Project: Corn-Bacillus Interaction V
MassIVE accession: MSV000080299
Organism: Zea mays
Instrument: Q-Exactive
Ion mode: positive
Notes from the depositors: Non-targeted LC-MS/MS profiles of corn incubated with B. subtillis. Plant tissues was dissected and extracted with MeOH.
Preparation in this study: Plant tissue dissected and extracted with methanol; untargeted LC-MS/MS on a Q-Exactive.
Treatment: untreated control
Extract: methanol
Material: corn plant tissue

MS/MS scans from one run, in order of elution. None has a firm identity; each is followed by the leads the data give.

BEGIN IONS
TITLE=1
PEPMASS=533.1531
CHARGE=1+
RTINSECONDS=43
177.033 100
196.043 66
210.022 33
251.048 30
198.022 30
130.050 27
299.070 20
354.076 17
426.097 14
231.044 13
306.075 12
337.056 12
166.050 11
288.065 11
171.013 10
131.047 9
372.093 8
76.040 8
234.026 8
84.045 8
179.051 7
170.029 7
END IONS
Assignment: C20H29N4O11S+; most likely C20H28N4O11S as [M+H]+. No structure assigned. Likely class: Carboxylic acids and derivatives. Estimated probability 0.81.
Annotated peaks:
  84.045: C4H6NO+
  130.050: C5H8NO3+
  166.050: C8H8NO3+
  170.029: C3H8NO7+
  171.013: C3H7O8+
  196.043: C9H10NO2S+
  198.022: C8H8NO3S+
  210.022: C9H8NO3S+
  234.026: C7H8NO8+
  299.070: C12H15N2O5S+
  354.076: C14H16N3O6S+
  372.093: C15H18NO10+
  426.097: C17H20N3O8S+

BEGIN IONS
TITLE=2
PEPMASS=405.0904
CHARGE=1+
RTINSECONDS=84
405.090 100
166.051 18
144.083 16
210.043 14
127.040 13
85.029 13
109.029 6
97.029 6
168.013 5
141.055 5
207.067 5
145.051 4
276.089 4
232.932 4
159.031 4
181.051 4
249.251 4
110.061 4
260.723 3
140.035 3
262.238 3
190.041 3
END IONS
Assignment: Low-mass fragments fit 141.055 C7H9O3+, 109.029 C6H5O2+, 97.029 C5H5O2+, 85.029 C4H5O2+.

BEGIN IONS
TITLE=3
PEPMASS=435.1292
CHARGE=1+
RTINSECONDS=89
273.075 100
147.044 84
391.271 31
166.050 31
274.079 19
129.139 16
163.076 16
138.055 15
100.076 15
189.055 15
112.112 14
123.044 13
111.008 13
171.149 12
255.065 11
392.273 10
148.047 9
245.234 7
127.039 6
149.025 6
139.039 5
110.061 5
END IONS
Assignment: C21H23O10+; most likely C21H22O10 as [M+H]+. No structure assigned. Estimated probability 0.84.
Annotated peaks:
  111.008: C5H3O3+
  123.044: C7H7O2+
  127.039: C6H7O3+
  139.039: C7H7O3+
  147.044: C9H7O2+
  163.076: C10H11O2+
  189.055: C11H9O3+
  255.065: C15H11O4+
  273.075: C15H13O5+

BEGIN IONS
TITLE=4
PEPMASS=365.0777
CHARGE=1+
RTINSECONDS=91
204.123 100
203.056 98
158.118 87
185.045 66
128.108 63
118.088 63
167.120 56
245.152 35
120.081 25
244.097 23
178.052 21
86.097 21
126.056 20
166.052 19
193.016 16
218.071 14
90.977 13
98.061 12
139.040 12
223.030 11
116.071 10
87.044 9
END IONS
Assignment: Low-mass fragments fit 158.118 C8H16NO2+, 120.081 C8H10N+, 116.071 C5H10NO2+, 98.061 C5H8NO+, 87.044 C4H7O2+, 86.097 C5H12N+.

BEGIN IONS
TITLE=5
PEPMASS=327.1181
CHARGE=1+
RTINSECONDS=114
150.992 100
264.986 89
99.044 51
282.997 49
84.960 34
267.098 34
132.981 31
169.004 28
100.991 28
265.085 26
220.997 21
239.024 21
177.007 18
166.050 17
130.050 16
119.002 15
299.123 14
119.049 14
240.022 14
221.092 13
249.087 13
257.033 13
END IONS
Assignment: Neutral losses: CO to 299.123, C2H4O2 to 267.098. Low-mass fragments fit 130.050 C5H8NO3+, 99.044 C5H7O2+.

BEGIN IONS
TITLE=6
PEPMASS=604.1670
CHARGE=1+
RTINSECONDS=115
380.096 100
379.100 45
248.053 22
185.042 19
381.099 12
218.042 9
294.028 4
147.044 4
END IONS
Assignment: C26H31NNaO14+; most likely C26H31NO14 as [M+Na]+. No structure assigned. Estimated probability 0.74.
Annotated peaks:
  147.044: C9H7O2+
  185.042: C6H10NaO5+
  218.042: C9H9NNaO4+
  248.053: C10H11NNaO5+
  379.100: C16H20NaO9+

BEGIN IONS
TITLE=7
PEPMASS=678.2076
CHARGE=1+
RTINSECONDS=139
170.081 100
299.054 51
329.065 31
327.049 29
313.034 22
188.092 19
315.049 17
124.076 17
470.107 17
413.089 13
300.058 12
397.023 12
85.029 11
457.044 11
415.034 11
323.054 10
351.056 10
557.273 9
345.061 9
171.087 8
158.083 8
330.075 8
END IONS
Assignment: C31H36NO16+; most likely C31H35NO16 as [M+H]+. No structure assigned. Estimated probability 0.78.
Annotated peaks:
  85.029: C4H5O2+
  124.076: C7H10NO+
  170.081: C8H12NO3+
  188.092: C8H14NO4+
  299.054: C16H11O6+
  313.034: C16H9O7+
  315.049: C16H11O7+
  323.054: C18H11O6+
  327.049: C17H11O7+
  329.065: C17H13O7+
  330.075: C20H12NO4+
  345.061: C17H13O8+
  351.056: C12H15O12+
  397.023: C12H13O15+
  415.034: C12H15O16+
  470.107: C23H20NO10+

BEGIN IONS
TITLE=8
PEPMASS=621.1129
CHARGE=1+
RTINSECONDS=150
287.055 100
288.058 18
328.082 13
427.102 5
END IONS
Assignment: Best ion formula, uncertain: C27H25O17+. This scan alone may not settle the call. Estimated probability 0.76.
Annotated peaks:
  287.055: C15H11O6+
  427.102: C22H19O9+
Ranked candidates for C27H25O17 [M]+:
  0.06 Cyanidin 3-(3'',6''-dimalonylglucoside), O=C(O)CC(=O)OCC1OC(Oc2cc3c(O)cc(O)cc3[o+]c2-c2ccc(O)c(O)c2)C(O)C(OC(=O)CC(=O)O)C1O
  0.05 O=C(O)CC(=O)OC1OC(CO)C(Oc2cc3c(O)cc(O)cc3[o+]c2-c2ccc(O)c(O)c2)C(O)C1OC(=O)CC(=O)O
  0.89 something else

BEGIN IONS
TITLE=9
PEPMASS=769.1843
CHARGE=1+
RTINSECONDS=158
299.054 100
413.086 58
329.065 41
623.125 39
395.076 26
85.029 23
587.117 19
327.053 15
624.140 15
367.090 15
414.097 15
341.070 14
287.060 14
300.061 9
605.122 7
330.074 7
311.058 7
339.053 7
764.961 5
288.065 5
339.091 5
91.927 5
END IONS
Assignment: Best ion formula, uncertain: C33H37O21+. Estimated probability 0.75.
Annotated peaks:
  85.029: C4H5O2+
  287.060: C8H15O11+
  299.054: C16H11O6+
  329.065: C17H13O7+
  339.091: C12H19O11+
  395.076: C21H15O8+
  413.086: C21H17O9+
  414.097: C21H18O9+•
  587.117: C31H23O12+
  605.122: C20H29O21+
  623.125: C27H27O17+

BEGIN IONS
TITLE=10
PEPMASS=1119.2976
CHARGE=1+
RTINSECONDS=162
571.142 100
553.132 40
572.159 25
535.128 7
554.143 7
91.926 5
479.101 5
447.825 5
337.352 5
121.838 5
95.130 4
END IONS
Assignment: Composition C52H56NaO26+; not identified further. Much of the strong signal is not assigned to this ion.

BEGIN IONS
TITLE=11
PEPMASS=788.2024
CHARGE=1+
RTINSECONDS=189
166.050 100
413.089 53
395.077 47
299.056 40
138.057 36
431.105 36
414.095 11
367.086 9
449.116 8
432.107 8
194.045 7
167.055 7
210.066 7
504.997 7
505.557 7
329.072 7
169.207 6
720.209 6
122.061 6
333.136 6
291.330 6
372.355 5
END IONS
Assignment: Best ion formula, uncertain: C36H38NO19+. Estimated probability 0.80.
Annotated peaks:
  166.050: C8H8NO3+
  194.045: C9H8NO4+
  299.056: C16H11O6+
  329.072: C10H17O12+
  367.086: C13H19O12+
  395.077: C21H15O8+
  413.089: C21H17O9+
  449.116: C14H25O16+

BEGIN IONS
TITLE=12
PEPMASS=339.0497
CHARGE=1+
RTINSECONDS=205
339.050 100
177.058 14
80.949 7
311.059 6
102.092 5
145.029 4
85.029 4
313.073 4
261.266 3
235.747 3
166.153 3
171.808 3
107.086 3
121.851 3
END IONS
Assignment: Best ion formula, uncertain: C18H11O7+. Possibly formed in the source.

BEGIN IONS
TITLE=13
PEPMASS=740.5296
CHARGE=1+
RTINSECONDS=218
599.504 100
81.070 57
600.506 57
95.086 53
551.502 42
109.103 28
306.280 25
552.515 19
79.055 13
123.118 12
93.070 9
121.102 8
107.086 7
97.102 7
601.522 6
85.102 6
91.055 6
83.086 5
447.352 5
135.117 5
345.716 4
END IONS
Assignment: Low-mass fragments fit 135.117 C10H15+, 123.118 C9H15+, 107.086 C8H11+, 95.086 C7H11+, 93.070 C7H9+, 91.055 C7H7+, 85.102 C6H13+, 83.086 C6H11+, 81.070 C6H9+, 79.055 C6H7+.

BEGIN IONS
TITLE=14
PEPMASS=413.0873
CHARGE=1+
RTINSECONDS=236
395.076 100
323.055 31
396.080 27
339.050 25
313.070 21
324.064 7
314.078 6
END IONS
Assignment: Best ion formula, uncertain: C21H17O9+. Estimated probability 0.81.
Annotated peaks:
  313.070: C17H13O6+
  323.055: C18H11O6+ (loss of C3H6O3)
  339.050: C18H11O7+ (loss of C3H6O2)
  395.076: C21H15O8+ (loss of H2O)

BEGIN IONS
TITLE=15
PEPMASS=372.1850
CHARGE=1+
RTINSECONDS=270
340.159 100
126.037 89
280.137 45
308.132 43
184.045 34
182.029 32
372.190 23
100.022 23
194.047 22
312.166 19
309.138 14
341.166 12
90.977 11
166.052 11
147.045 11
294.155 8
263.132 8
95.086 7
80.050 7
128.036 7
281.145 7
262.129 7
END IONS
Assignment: Neutral losses: CH4O to 340.159. Low-mass fragments fit 95.086 C7H11+.

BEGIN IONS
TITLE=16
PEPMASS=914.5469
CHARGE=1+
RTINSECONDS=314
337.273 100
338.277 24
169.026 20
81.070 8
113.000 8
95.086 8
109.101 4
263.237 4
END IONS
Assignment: C44H86NO14P2+; most likely C22H41O7P as [2M+NH4]+. No structure assigned. This ion alone may not settle the call. Estimated probability 0.76.
Annotated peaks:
  81.070: C6H9+
  95.086: C7H11+
  109.101: C8H13+
  113.000: CH6O4P+
  169.026: C4H10O5P+
  263.237: C18H31O+
  337.273: C21H37O3+

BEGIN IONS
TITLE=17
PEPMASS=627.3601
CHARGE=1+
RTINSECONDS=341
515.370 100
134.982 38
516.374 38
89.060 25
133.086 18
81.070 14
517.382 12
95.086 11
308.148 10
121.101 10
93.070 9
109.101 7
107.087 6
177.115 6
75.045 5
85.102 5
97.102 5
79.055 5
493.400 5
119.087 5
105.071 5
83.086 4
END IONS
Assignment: Low-mass fragments fit 121.101 C9H13+, 109.101 C8H13+, 95.086 C7H11+, 93.070 C7H9+, 89.060 C4H9O2+, 85.102 C6H13+, 81.070 C6H9+.

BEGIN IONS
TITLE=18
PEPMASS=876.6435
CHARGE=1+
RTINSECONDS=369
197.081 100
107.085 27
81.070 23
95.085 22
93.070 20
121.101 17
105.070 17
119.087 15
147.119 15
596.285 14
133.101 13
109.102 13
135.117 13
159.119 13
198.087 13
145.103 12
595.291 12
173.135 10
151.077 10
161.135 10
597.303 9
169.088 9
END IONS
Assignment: Low-mass fragments fit 135.117 C10H15+, 133.101 C10H13+, 121.101 C9H13+, 107.085 C8H11+, 105.070 C8H9+, 95.085 C7H11+, 93.070 C7H9+, 81.070 C6H9+.
